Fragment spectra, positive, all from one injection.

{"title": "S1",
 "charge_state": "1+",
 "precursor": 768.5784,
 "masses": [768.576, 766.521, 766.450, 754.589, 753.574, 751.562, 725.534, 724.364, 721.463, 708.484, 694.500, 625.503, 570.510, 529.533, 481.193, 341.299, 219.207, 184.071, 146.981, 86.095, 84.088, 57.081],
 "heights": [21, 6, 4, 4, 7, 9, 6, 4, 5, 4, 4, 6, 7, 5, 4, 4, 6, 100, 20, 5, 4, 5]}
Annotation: Likely formula C44H82NO7P ([M+H]+, ion C44H83NO7P+). Class: Glycerophospholipids. This scan alone may not settle the call. RT = 1014 s Collision energy 20.
Annotated peaks: 86.095 C5H12N+; 184.071 C5H15NO4P+; 341.299 C21H41O3+; 529.533 C37H69O+; 751.562 C44H80O7P+ loss of NH3

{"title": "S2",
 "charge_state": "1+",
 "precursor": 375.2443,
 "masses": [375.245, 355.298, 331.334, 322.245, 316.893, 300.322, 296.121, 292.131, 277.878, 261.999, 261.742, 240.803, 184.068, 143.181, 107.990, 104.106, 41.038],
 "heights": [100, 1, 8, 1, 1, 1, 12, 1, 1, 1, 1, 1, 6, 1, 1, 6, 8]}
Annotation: Fragments with one fitting formula: 104.106 C5H14NO+, 41.038 C3H5+. Commonly read as 104.106 (choline), though other structures fit. RT = 1015 s Collision energy 20.

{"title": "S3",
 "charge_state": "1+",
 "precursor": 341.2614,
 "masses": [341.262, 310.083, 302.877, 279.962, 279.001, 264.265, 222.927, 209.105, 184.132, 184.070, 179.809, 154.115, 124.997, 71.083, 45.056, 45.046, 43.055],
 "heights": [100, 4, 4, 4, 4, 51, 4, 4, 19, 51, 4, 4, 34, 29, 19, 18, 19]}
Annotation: Fragments with one fitting formula: 71.083 C5H11+, 43.055 C3H7+. RT = 1011 s Collision energy 20.

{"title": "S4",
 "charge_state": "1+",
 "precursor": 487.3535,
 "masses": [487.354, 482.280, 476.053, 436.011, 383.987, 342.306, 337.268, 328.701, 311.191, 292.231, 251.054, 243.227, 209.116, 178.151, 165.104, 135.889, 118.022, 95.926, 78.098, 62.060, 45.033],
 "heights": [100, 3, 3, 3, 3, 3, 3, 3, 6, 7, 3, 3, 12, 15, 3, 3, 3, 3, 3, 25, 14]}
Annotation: Fragments with one fitting formula: 62.060 C2H8NO+, 45.033 C2H5O+. RT = 1015 s Collision energy 20.

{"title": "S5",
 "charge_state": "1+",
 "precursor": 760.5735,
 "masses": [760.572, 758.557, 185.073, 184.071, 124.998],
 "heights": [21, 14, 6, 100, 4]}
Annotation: Likely the lipid PC 34:2 (C42H80NO8P, [M+H]+). What was isolated is the M+2 isotope of that ion. RT = 1014 s Collision energy 20.

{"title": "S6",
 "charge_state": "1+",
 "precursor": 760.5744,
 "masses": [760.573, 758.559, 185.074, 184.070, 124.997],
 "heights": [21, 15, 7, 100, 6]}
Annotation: Likely the lipid PC 34:2 (C42H80NO8P, [M+H]+). What was isolated is the M+2 isotope of that ion. RT = 1013 s Collision energy 20.

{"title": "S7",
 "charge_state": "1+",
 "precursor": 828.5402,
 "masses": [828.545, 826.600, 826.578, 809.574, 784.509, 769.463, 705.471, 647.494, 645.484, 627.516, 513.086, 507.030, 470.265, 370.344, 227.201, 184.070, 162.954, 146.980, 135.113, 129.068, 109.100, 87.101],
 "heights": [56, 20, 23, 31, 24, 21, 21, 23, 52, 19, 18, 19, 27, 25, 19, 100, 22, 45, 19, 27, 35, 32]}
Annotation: Ion formula probably C48H79NO8P+. This scan alone may not settle the call. RT = 1014 s Collision energy 20.

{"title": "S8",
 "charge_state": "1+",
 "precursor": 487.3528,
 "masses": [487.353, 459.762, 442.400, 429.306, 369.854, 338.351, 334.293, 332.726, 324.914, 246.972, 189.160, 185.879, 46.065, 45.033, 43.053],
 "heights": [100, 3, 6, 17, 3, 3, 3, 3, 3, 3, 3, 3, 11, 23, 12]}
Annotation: Tentative formulas, best first: C26H51N2O4S+ 0.30. Fragments with one fitting formula: 46.065 C2H8N+, 45.033 C2H5O+, 43.053 C3H7+. RT = 1015 s Collision energy 20.

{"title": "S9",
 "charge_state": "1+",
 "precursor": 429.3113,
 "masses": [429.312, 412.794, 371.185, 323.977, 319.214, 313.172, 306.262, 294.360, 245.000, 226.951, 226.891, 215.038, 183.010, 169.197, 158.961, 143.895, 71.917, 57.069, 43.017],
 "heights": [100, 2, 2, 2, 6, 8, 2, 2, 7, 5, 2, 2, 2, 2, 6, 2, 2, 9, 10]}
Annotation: Fragments with one fitting formula: 57.069 C4H9+, 43.017 C2H3O+. RT = 1011 s Collision energy 20.

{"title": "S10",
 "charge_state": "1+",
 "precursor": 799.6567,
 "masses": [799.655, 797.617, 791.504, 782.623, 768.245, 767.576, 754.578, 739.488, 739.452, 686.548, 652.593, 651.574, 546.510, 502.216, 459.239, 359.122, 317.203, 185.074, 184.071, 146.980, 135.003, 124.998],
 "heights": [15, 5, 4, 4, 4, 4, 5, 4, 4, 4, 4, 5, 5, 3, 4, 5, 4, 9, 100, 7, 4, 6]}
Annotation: A weak lead: SM 41:2;O2, C46H91N2O6P, [M+H]+. RT = 1012 s Collision energy 20.
Annotated peaks: 184.071 C5H15NO4P+; 686.548 C39H77NO6P+; 799.655 C46H92N2O6P+ (precursor)

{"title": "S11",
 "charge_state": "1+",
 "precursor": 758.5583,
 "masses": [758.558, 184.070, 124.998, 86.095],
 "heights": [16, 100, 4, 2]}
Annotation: Likely the lipid PC 34:2 (C42H80NO8P, [M+H]+). This scan alone may not settle the call. RT = 1012 s Collision energy 20.
Annotated peaks: 184.070 C5H15NO4P+; 758.558 C42H81NO8P+ (precursor)

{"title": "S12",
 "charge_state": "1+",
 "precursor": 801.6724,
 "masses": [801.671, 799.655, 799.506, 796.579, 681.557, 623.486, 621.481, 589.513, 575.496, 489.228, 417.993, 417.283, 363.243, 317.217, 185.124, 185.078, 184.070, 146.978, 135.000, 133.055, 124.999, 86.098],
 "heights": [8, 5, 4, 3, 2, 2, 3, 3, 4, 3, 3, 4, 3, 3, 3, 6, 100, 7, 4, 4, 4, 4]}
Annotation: A weak lead: SM 41:1;O2, C46H93N2O6P, [M+H]+. RT = 1011 s Collision energy 20.
Annotated peaks: 184.070 C5H15NO4P+; 417.283 C21H42N2O4P+; 801.671 C46H94N2O6P+ (precursor)

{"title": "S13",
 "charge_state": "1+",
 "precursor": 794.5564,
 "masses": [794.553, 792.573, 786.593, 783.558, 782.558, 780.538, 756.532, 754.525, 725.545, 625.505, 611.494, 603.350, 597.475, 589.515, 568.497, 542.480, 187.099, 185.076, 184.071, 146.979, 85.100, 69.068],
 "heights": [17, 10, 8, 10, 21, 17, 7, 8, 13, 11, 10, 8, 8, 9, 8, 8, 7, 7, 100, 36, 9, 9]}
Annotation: Ion formula probably C43H82NNaO8P+. Another ion of the same compound would help confirm this. The spectrum may be mixed. RT = 1014 s Collision energy 20.
Annotated peaks: 69.068 C5H9+; 85.100 C6H13+; 754.525 C40H78NNaO8P+ loss of C3H4

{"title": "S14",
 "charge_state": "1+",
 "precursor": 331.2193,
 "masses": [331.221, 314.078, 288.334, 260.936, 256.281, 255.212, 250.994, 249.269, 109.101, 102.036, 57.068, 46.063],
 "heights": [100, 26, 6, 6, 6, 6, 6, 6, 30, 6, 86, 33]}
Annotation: Fragments with one fitting formula: 109.101 C8H13+, 57.068 C4H9+, 46.063 C2H8N+. RT = 1014 s Collision energy 20.

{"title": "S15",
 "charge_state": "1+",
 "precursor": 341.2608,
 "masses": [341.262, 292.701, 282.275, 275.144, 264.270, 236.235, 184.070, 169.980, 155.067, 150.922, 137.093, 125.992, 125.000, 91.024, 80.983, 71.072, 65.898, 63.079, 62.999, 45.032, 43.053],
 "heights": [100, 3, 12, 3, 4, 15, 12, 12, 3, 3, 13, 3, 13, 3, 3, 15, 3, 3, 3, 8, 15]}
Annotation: Tentative formulas, best first: C19H37N2OS+ 0.27. Fragments with one fitting formula: 45.032 C2H5O+, 43.053 C3H7+. RT = 1012 s Collision energy 20.

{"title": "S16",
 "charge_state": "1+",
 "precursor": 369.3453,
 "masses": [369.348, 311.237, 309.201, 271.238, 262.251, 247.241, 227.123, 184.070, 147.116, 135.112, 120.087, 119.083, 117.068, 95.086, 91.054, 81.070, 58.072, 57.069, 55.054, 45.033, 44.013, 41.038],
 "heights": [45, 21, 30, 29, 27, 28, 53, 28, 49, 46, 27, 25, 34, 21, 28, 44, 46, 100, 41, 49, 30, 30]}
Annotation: Ion formula probably C27H45+. This spectrum alone may not be enough to confirm it. RT = 1011 s Collision energy 20.
Annotated peaks: 41.038 C3H5+; 55.054 C4H7+; 57.069 C4H9+; 81.070 C6H9+; 91.054 C7H7+; 95.086 C7H11+; 117.068 C9H9+; 147.116 C11H15+; 247.241 C18H31+; 271.238 C20H31+ loss of C7H14; 369.348 C27H45+ (precursor)
Possible structures (probability): 5alpha-cholest-7-en-3beta-ol, CC(C)CCCC(C)C1CCC2C3=CCC4CC(O)CCC4(C)C3CCC21C as [M+H-H2O]+, p=0.06; CC(C)CCCC(C)C1CCC2C3CCC4CC(O)(O)CCC4(C)C3CCC12C as [M+H-2H2O]+, p=0.04; something else, p=0.90

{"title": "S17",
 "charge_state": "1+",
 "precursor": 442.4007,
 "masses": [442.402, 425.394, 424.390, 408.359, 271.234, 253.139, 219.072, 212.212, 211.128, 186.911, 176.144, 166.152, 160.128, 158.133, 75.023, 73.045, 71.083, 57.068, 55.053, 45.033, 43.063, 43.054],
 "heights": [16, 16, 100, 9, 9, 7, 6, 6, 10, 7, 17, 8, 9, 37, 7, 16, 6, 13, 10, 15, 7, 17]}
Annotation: Precursor loses H2O to 424.390. Fragments with one fitting formula: 71.083 C5H11+, 57.068 C4H9+, 55.053 C4H7+, 45.033 C2H5O+, 43.054 C3H7+. RT = 1014 s Collision energy 20.

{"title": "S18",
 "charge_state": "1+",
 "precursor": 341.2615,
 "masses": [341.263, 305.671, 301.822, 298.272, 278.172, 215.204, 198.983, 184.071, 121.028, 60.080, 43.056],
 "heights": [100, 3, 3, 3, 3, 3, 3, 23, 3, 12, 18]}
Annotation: Fragments with one fitting formula: 60.080 C3H10N+, 43.056 C3H7+. RT = 1013 s Collision energy 20.

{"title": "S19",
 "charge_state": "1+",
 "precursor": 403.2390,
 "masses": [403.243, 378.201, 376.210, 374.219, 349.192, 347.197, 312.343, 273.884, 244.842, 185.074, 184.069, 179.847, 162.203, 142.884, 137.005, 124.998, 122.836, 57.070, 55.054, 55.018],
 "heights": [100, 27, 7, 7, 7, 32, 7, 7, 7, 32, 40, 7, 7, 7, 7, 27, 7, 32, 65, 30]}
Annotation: Fragments with one fitting formula: 57.070 C4H9+, 55.054 C4H7+, 55.018 C3H3O+. RT = 1013 s Collision energy 20.

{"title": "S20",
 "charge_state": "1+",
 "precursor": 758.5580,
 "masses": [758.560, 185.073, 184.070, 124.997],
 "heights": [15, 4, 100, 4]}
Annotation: Likely the lipid PC 34:2 (C42H80NO8P, [M+H]+). This scan alone may not settle the call. RT = 1011 s Collision energy 20.
Annotated peaks: 124.997 C2H6O4P+; 184.070 C5H15NO4P+; 758.560 C42H81NO8P+ (precursor)

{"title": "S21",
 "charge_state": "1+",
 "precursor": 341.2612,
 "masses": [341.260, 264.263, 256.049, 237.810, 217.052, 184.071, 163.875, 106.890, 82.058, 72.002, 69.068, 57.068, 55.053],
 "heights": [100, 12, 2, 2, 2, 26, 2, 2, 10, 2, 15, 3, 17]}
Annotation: Fragments with one fitting formula: 69.068 C5H9+, 57.068 C4H9+, 55.053 C4H7+. RT = 1013 s Collision energy 20.

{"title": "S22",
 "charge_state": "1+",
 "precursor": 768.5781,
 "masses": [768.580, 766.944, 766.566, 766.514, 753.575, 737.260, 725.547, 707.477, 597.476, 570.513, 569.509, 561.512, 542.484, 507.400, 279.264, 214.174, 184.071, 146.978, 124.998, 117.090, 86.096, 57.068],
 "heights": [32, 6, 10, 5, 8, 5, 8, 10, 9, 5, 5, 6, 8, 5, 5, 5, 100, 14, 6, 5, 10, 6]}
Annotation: Likely formula C44H82NO7P ([M+H]+, ion C44H83NO7P+). Class: Glycerophospholipids. This scan alone may not settle the call. RT = 1015 s Collision energy 20.
Annotated peaks: 57.068 C4H9+; 86.096 C5H12N+; 117.090 C6H13O2+; 124.998 C2H6O4P+; 184.071 C5H15NO4P+; 279.264 C19H35O+; 725.547 C42H78O7P+ loss of C2H5N; 768.580 C44H83NO7P+ (precursor)

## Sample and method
Species: Homo sapiens
Mass spectrometer: Bruker TIMS tof MS
Preparation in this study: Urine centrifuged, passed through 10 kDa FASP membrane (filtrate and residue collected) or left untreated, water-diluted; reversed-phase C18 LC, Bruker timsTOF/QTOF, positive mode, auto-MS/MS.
Sample: material: urine; extract: untreated raw urine; factor: Metabolite peak Area; sample source: Urine; chromatography: Reversed phase; Bruker Intensity Solo 1.8 C18-2 (2.1 × 100 mm 1.8 μm 90 Å)
Dataset: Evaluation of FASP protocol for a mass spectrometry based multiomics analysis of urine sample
